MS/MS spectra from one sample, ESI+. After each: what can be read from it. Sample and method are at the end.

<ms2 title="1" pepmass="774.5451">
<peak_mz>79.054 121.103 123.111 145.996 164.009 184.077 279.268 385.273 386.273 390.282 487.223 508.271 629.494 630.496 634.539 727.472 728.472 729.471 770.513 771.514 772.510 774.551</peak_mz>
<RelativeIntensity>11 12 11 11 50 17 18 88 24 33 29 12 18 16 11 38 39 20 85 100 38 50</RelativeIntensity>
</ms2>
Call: Not annotated. RT 11.4 min.

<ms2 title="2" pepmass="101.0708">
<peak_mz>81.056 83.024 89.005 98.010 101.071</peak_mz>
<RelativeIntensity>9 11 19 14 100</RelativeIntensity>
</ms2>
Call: Ion formula C4H9N2O+; adduct and structure open. A better scan would help confirm this. RT 11.4 min.

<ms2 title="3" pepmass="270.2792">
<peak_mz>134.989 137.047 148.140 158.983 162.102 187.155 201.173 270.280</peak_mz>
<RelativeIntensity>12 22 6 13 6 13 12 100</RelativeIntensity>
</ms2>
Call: Tentative composition C17H36NO+. A better scan would help confirm this. RT 12.2 min.

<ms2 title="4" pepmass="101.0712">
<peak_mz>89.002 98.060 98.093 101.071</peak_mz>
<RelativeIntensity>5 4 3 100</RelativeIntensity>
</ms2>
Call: Tentative composition C4H9N2O+. A better scan would help confirm this. RT 12.4 min.

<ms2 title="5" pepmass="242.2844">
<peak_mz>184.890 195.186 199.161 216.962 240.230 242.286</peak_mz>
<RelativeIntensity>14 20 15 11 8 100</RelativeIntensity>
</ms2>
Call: Ion formula C16H36N+; adduct and structure open. RT 12.4 min.

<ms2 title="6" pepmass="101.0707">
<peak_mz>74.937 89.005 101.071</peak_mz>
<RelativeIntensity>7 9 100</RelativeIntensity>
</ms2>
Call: Ion formula C4H9N2O+; adduct and structure open. A better scan would help confirm this. RT 11.4 min.

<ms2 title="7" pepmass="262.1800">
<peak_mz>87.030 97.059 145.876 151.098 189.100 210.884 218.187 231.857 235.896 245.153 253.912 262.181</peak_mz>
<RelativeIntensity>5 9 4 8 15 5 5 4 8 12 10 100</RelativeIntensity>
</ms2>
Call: Tentative composition C16H24NO2+. A better scan would help confirm this. RT 12.2 min.

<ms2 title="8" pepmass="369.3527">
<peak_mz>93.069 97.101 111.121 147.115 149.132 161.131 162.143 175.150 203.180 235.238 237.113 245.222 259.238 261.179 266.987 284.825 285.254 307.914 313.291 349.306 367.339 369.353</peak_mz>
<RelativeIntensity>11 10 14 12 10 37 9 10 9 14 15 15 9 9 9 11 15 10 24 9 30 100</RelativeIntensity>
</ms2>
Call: Ion formula C27H45+; adduct and structure open. A better scan would help confirm this. RT 11.6 min.

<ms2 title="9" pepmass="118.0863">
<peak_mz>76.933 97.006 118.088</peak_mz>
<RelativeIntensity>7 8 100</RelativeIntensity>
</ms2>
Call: Tentative composition C5H12NO2+. A better scan would help confirm this. RT 11.7 min.

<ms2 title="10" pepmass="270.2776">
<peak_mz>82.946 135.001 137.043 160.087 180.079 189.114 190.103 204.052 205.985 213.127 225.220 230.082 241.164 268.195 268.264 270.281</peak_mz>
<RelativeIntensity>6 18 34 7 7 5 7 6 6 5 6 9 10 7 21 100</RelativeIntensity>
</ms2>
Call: Losses from the precursor: C2H7N to 225.220. RT 12.2 min.

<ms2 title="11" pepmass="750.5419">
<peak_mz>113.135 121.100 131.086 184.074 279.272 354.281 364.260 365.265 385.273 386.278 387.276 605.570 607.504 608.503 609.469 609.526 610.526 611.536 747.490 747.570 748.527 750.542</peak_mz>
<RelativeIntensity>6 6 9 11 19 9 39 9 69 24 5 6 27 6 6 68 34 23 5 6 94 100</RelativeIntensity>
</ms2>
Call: Ion formula C43H77NO7P+; adduct and structure open. Class: Glycerophospholipids. (p = 0.93). RT 11.5 min.
Annotated peaks: 131.086: C10H11+; 184.074: C5H15NO4P+; 364.260: C18H39NO4P+; 385.273: C25H37O3+; 609.526: C41H69O3+ (C2H8NO4P lost); 750.542: precursor

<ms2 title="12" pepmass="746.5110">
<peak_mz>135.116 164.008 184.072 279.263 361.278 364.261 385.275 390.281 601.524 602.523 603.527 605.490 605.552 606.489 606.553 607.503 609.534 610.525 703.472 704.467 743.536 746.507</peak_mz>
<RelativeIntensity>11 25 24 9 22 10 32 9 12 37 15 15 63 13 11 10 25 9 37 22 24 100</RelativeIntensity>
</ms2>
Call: Fragments with one fitting formula: 135.116 C10H15+. RT 11.7 min.

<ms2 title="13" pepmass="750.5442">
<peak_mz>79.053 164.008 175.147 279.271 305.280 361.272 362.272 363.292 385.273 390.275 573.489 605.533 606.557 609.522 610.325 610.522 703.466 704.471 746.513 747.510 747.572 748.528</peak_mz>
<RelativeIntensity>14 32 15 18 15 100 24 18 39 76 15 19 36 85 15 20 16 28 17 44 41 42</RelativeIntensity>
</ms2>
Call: Ion formula C43H77NO7P+; adduct and structure open. RT 11.8 min.

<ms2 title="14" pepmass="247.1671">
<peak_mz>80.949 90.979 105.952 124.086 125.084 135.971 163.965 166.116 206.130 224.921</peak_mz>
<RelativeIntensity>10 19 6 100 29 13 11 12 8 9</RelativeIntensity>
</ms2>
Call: Tentative composition C12H19N6+. A better scan would help confirm this. (p = 0.90). RT 12.5 min.
Annotated peaks: 124.086: C6H10N3+ (C6H9N3 lost)

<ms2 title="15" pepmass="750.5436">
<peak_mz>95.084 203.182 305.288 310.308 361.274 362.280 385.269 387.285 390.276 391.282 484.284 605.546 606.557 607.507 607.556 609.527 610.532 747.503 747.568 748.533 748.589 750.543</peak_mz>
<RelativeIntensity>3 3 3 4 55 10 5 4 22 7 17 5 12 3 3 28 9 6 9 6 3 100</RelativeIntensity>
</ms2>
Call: Ion C43H77NO7P+, likely [M+H]+ of C43H76NO7P; structure open. Class: Glycerophospholipids. (p = 0.93). RT 12.0 min.
Annotated peaks: 361.274: C23H37O3+; 390.276: C20H41NO4P+; 484.284: C25H43NO6P+; 609.527: C41H69O3+ (C2H8NO4P lost); 750.543: precursor

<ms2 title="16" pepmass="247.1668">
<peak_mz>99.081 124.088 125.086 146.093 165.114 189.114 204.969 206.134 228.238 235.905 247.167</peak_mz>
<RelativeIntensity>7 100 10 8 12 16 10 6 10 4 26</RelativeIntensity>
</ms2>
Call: Tentative composition C12H19N6+. A better scan would help confirm this. RT 11.9 min.

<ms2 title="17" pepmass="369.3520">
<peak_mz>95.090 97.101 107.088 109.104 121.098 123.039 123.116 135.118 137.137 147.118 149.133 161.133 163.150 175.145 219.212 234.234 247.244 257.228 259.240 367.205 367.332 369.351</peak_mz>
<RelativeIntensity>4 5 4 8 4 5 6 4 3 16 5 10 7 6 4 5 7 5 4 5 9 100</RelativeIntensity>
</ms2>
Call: [M+H-H2O]+ of C27H46O; a weak lead is Cholesterol, CC(C)CCCC(C)C1CCC2C3CC=C4CC(O)CCC4(C)C3CCC12C or something close to it. RT 11.6 min.

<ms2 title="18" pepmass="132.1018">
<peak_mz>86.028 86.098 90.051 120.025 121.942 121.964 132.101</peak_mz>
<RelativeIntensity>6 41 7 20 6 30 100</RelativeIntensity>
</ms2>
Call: Tentative composition C6H14NO2+. RT 12.0 min.

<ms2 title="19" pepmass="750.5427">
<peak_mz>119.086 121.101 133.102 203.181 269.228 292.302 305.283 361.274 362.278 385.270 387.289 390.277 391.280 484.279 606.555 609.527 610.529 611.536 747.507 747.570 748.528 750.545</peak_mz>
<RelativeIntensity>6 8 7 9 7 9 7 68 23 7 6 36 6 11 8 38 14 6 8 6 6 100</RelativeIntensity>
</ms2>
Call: A weak lead: PE O-38:6, C43H76NO7P, [M+H]+. RT 11.9 min.

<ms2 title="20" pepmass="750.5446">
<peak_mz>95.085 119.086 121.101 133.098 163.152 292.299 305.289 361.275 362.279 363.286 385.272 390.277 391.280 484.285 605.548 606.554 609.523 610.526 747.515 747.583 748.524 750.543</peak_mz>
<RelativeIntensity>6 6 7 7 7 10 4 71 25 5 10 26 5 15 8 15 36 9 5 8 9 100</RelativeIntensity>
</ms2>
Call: A weak lead: PE O-38:6, C43H76NO7P, [M+H]+. RT 11.9 min.

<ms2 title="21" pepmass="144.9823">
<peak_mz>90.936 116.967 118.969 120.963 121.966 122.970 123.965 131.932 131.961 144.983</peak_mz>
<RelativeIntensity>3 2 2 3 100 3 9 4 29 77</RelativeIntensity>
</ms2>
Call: Likely inorganic or metal-containing ion. (p = 0.80). RT 12.2 min.

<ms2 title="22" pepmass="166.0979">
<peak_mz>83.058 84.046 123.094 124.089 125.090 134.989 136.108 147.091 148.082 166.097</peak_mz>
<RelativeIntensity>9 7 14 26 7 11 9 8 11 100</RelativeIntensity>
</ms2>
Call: Ion formula C8H12N3O+; adduct and structure open. A better scan would help confirm this. RT 11.4 min.

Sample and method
Source: Mus musculus
Mass spectrometer: maXis
Project: CalTech murine model autism study
Tags: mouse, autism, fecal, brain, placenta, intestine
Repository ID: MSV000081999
